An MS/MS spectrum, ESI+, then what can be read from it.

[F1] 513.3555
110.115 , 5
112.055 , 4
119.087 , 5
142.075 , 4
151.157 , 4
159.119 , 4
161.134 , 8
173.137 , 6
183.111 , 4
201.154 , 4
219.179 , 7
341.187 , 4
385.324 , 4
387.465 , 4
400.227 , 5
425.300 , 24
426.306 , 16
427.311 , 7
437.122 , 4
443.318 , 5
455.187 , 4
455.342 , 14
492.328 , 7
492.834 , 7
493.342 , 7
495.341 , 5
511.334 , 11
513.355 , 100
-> Best ion formula, uncertain: C30H50NaO5+. Elutes at 334 s.

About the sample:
Organism or sample type: Cyanobacteria
Acquired on: maXis
Preparation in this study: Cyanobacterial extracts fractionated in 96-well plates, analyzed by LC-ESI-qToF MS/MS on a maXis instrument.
Method: LC-ESI-qToF MS/MS, maXis
Title: Cyanobacteria
Accession: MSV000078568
